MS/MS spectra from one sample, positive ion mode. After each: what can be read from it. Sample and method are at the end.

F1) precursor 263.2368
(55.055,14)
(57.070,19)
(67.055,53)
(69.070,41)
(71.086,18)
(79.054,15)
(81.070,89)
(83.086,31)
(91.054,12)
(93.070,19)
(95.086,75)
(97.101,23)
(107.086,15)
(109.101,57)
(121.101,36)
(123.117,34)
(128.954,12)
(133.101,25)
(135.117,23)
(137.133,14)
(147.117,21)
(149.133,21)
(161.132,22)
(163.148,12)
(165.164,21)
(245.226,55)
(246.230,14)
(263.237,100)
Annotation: The ion is C18H31O+. Likely class: Fatty Acyls. Eluted at 6.7 min.
Fragment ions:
  263.237 C18H31O+ (precursor)
  245.226 C18H29+ (H2O lost)
  165.164 C12H21+ (C6H10O lost)
  163.148 C12H19+ (C6H12O lost)
  161.132 C12H17+ (C6H14O lost)
  149.133 C11H17+ (C7H14O lost)
  147.117 C11H15+ (C7H16O lost)
  137.133 C10H17+ (C8H14O lost)
  135.117 C10H15+ (C8H16O lost)
  133.101 C10H13+ (C8H18O lost)
  123.117 C9H15+ (C9H16O lost)
  121.101 C9H13+ (C9H18O lost)
  109.101 C8H13+ (C10H18O lost)
  107.086 C8H11+ (C10H20O lost)
  97.101 C7H13+ (C11H18O lost)
  95.086 C7H11+ (C11H20O lost)
  93.070 C7H9+ (C11H22O lost)
  91.054 C7H7+ (C11H24O lost)
  83.086 C6H11+ (C12H20O lost)
  81.070 C6H9+ (C12H22O lost)
  79.054 C6H7+ (C12H24O lost)
  71.086 C5H11+ (C13H20O lost)
  69.070 C5H9+ (C13H22O lost)
  67.055 C5H7+ (C13H24O lost)
  57.070 C4H9+
  55.055 C4H7+

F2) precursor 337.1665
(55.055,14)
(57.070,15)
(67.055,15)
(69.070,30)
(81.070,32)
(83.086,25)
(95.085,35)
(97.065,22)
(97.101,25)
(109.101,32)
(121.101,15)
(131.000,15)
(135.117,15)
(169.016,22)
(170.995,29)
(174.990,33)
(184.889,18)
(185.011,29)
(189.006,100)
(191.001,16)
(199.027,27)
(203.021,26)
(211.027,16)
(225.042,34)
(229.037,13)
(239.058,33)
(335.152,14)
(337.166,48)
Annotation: Reads as metal adduct ion. A better scan would help confirm this. Eluted at 6.7 min.

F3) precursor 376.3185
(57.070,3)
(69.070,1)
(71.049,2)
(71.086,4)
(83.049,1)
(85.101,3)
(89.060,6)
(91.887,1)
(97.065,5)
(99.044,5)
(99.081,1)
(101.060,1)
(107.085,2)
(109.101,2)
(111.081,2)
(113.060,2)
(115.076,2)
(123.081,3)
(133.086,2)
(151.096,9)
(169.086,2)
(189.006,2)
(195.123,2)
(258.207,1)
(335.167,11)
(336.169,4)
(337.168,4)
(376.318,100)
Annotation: Ion formula probably C22H43NNaO2+. Another ion of the same compound would help confirm this. Eluted at 6.7 min.
Fragment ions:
  376.318 C22H43NNaO2+ (precursor)
  123.081 C8H11O+
  115.076 C6H11O2+
  113.060 C6H9O2+
  111.081 C7H11O+
  109.101 C8H13+
  107.085 C8H11+
  101.060 C5H9O2+
  99.081 C6H11O+
  99.044 C5H7O2+
  97.065 C6H9O+
  85.101 C6H13+
  83.049 C5H7O+
  71.086 C5H11+
  71.049 C4H7O+
  69.070 C5H9+
  57.070 C4H9+

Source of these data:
Source: Homo sapiens
Instrument: Q Exactive
Clinical group: schizophrenia
Material: stool
Method: positive mode, Q Exactive
Project: Schizophrenia and aging study
